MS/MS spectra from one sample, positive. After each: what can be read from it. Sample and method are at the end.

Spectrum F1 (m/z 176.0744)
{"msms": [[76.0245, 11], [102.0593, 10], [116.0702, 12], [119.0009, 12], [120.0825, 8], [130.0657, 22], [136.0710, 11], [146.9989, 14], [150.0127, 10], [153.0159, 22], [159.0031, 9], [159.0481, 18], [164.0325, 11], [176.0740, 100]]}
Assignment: The ion is C7H14NO2S+. This scan alone may not settle the call. Observed at 1.2 min.

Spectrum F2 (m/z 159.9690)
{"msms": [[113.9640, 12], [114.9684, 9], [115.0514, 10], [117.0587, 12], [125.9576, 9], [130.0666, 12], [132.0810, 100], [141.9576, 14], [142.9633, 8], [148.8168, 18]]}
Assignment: Losses from the precursor: CH2O2 to 113.9640. Observed at 1.3 min.

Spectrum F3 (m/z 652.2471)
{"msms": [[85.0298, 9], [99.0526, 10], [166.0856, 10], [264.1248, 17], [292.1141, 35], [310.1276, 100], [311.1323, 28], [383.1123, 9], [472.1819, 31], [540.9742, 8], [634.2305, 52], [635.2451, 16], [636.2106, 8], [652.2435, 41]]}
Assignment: Tentative composition C27H42NO17+. Confidence 0.78. Observed at 1.1 min.
Peak assignments: 85.0298: C4H5O2+; 264.1248: C14H18NO4+; 292.1141: C22H14N+; 472.1819: C21H30NO11+ loss of C6H12O6; 635.2451: C27H41NO16+•; 652.2435: precursor

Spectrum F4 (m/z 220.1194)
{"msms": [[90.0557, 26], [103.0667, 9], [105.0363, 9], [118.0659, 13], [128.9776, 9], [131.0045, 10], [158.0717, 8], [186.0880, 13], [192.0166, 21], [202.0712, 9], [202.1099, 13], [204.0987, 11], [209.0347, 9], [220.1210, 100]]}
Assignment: Losses from the precursor: H2O to 202.1099. Small ions: 158.0717 C9H8N3+, 90.0557 C3H8NO2+. Observed at 1.3 min.

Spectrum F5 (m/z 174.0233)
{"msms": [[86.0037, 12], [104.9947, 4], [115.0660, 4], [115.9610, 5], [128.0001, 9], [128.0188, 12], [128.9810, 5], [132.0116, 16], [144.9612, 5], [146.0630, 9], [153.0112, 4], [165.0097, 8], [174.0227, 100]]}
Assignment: Tentative composition C6H8NO3S+. The call may need more than this one scan. Observed at 1.5 min.

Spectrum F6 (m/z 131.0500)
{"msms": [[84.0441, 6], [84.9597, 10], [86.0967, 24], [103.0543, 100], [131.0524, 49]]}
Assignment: Losses from the precursor: CO to 103.0543. Small ions: 103.0543 C8H7+. Observed at 0.7 min.

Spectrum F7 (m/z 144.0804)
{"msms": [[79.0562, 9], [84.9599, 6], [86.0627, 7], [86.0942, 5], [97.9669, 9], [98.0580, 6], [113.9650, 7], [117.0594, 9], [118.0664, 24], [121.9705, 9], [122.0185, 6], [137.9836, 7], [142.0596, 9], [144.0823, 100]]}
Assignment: Tentative composition C10H10N+. This scan alone may not settle the call. Observed at 1.5 min.

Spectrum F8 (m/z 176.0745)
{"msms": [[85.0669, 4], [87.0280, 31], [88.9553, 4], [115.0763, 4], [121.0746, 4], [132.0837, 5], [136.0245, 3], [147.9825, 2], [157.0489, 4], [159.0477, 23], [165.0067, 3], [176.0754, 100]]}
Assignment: Tentative composition C7H14NO2S+. This scan alone may not settle the call. Observed at 1.0 min.

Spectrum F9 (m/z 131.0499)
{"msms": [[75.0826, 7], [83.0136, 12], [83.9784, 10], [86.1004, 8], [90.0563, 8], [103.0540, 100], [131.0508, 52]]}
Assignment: The ion is C9H7O+. This scan alone may not settle the call. Confidence 0.98. Observed at 0.7 min.
Chance of each structure for C9H8O2 [M+H-H2O]+: Cinnamic acid, O=C(O)C=Cc1ccccc1 (0.30); other (0.70)
Peak assignments: 103.0540: C8H7+ loss of CO; 131.0508: precursor

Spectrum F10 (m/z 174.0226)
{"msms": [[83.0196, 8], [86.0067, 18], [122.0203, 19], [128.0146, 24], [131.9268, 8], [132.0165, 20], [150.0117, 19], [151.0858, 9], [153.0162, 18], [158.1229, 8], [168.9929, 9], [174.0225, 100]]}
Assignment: Tentative composition C6H8NO3S+. The call may need more than this one scan. Observed at 1.3 min.

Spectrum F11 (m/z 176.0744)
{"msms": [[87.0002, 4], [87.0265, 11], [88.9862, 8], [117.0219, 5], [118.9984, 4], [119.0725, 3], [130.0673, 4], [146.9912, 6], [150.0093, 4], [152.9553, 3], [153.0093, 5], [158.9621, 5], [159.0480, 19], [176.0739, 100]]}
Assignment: The ion is C7H14NO2S+. Observed at 1.2 min.

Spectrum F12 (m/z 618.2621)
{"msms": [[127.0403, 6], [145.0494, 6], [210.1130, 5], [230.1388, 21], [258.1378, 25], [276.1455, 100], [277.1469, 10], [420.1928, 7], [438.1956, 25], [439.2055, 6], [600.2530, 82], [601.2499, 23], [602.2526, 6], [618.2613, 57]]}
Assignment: Ion C24H44NO17+, likely [M+H]+ of C24H43NO17; structure open. Confidence 0.85. Observed at 0.7 min.
Peak assignments: 127.0403: C6H7O3+; 145.0494: C6H9O4+; 210.1130: C11H16NO3+; 230.1388: C11H20NO4+; 276.1455: C12H22NO6+; 600.2530: C24H42NO16+ loss of H2O; 618.2613: precursor

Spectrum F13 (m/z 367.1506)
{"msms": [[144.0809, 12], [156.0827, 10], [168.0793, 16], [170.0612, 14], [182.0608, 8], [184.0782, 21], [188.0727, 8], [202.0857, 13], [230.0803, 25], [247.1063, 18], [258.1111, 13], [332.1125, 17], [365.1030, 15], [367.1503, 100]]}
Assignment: Tentative composition C17H23N2O7+. Observed at 0.8 min.

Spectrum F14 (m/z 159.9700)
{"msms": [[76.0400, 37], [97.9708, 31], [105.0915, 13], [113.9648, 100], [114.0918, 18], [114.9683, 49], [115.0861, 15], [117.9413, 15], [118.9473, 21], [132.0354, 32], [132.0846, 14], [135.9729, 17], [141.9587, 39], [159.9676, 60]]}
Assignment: Tentative composition C4H2NO4S+. Observed at 1.5 min.

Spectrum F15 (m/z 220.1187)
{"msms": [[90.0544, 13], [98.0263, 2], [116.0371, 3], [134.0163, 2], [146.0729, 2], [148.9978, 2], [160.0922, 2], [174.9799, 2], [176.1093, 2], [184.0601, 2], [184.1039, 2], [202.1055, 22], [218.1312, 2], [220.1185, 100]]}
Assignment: The ion is C9H18NO5+. Observed at 1.2 min.

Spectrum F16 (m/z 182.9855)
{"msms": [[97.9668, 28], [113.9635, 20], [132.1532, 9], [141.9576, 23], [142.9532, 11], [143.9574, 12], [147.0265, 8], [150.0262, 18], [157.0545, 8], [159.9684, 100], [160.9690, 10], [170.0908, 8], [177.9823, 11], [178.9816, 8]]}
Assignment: Likely inorganic or metal-containing ion. Confidence 0.80. Observed at 1.4 min.

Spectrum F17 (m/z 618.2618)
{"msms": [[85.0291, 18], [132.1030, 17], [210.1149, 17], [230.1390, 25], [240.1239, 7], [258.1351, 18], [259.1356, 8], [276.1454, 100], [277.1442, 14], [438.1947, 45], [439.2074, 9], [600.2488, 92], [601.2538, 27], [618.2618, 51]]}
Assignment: Ion C24H44NO17+, likely [M+H]+ of C24H43NO17; structure open. Confidence 0.84. Observed at 0.7 min.
Peak assignments: 85.0291: C4H5O2+; 132.1030: C6H14NO2+; 230.1390: C11H20NO4+; 240.1239: C12H18NO4+; 258.1351: C12H20NO5+; 276.1454: C12H22NO6+; 277.1442: C16H21O4+; 618.2618: precursor

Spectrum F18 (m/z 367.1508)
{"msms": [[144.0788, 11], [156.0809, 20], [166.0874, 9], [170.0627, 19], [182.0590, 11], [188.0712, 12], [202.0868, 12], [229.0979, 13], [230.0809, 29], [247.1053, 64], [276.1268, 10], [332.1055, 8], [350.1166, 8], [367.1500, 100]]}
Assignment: Ion C17H23N2O7+, likely [M+H]+ of C17H22N2O7; structure open. Confidence 0.77. Observed at 0.8 min.
Chance of each structure for C17H22N2O7 [M+H]+: Tryptophan 2-C-mannoside, NC(Cc1c(C2OC(CO)C(O)C(O)C2O)[nH]c2ccccc12)C(=O)O (0.14); other (0.86)
Peak assignments: 156.0809: C11H10N+; 166.0874: C9H12NO2+; 182.0590: C9H10O4+•; 188.0712: C11H10NO2+ loss of C6H13NO5; 202.0868: C12H12NO2+ loss of C5H11NO5; 229.0979: C13H13N2O2+ loss of C4H10O5; 230.0809: C10H14O6+•

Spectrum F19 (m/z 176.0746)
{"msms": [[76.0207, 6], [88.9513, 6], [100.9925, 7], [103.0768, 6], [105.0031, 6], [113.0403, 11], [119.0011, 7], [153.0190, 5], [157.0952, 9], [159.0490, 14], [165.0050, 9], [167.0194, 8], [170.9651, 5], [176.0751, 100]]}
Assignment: The ion is C7H14NO2S+. This scan alone may not settle the call. Observed at 1.2 min.

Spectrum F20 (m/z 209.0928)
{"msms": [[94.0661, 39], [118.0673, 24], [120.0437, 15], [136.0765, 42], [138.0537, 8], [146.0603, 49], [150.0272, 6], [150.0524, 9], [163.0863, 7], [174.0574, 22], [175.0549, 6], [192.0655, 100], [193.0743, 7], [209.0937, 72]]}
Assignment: [M+H]+ of C10H12N2O3: Kynurenine, Nc1ccccc1C(=O)CC(N)C(=O)O. Class: Organooxygen compounds. This scan alone may not settle the call. Confidence 0.90. Observed at 0.7 min.
Chance of each structure for C10H12N2O3 [M+H]+: Kynurenine, Nc1ccccc1C(=O)CC(N)C(=O)O (0.90); other (0.10)
Peak assignments: 94.0661: C6H8N+ from *c1ccccc1N; 136.0765: C8H10NO+ from *CC(=O)c1ccccc1N; 146.0603: C9H8NO+ loss of CH5NO2; 192.0655: C10H10NO3+ loss of NH3; 209.0937: precursor

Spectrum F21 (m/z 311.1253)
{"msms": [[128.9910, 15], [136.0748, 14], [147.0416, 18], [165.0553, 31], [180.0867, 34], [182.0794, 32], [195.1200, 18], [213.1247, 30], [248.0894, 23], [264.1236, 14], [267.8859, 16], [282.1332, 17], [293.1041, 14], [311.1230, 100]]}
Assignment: Unknown. Observed at 1.1 min.

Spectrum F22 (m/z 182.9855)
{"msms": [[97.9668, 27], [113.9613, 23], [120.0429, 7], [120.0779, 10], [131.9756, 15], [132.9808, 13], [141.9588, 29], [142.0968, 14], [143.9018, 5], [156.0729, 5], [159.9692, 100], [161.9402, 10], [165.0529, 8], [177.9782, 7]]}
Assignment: Likely inorganic or metal-containing ion. Confidence 0.80. Observed at 0.9 min.

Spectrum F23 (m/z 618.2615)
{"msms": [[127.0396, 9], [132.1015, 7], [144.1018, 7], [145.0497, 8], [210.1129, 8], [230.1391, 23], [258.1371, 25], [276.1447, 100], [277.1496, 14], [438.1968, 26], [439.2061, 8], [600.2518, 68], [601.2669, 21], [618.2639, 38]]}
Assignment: Ion C24H44NO17+, likely [M+H]+ of C24H43NO17; structure open. Confidence 0.85. Observed at 0.7 min.
Peak assignments: 127.0396: C6H7O3+; 144.1018: C7H14NO2+; 145.0497: C6H9O4+; 210.1129: C11H16NO3+; 230.1391: C11H20NO4+; 276.1447: C12H22NO6+; 438.1968: C18H32NO11+ loss of C6H12O6; 600.2518: C24H42NO16+ loss of H2O; 618.2639: precursor

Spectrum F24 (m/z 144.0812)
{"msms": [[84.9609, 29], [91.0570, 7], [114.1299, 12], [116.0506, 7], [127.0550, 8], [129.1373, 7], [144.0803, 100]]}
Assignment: Tentative composition C10H10N+. Observed at 1.5 min.

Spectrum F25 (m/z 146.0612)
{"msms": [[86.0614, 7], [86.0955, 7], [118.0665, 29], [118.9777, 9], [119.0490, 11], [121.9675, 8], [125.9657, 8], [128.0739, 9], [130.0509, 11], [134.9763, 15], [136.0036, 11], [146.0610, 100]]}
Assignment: Losses from the precursor: CO to 118.0665. Small ions: 118.0665 C8H8N+. Observed at 1.3 min.

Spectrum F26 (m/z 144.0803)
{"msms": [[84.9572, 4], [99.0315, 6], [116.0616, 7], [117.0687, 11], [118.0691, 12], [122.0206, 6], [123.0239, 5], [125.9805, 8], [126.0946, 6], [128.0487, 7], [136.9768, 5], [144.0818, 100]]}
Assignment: Tentative composition C10H10N+. This scan alone may not settle the call. Observed at 1.4 min.

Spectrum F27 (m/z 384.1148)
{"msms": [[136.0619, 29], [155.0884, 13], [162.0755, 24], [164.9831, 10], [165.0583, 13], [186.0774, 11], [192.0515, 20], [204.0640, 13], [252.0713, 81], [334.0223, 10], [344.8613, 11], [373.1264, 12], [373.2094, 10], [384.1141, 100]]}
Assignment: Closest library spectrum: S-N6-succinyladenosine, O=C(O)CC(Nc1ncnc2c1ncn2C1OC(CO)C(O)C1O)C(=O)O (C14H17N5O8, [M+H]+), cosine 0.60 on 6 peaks; too weak to name it. Observed at 1.2 min.

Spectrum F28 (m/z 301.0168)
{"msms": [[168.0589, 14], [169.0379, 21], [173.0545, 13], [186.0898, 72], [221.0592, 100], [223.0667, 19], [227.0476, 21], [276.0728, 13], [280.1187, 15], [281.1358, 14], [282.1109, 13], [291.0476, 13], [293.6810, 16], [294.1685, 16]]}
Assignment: Losses from the precursor: SO3 to 221.0592. Observed at 1.1 min.

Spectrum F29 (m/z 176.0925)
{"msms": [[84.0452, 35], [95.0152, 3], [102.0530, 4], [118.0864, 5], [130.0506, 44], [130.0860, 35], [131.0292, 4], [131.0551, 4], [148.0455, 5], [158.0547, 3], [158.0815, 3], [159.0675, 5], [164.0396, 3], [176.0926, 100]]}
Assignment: [M+H]+ of C7H13NO4; best candidate, uncertain: Poly(gamma-ethyl L-glutamate), CCOC(=O)CCC(N)C(=O)O. Class: Carboxylic acids and derivatives. This scan alone may not settle the call. Confidence 0.63. Observed at 0.5 min.
Chance of each structure for C7H13NO4 [M+H]+: Poly(gamma-ethyl L-glutamate), CCOC(=O)CCC(N)C(=O)O (0.63); other (0.37)
Peak assignments: 84.0452: C4H6NO+ loss of C3H8O3; 118.0864: C5H12NO2+ loss of C2H2O2; 130.0506: C5H8NO3+ loss of C2H6O; 130.0860: C6H12NO2+ loss of CH2O2; 158.0815: C7H12NO3+ loss of H2O; 176.0926: precursor

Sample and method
Mass spectrometer: maXis
Run type: pooled QC
Dataset: CalTech murine model autism study
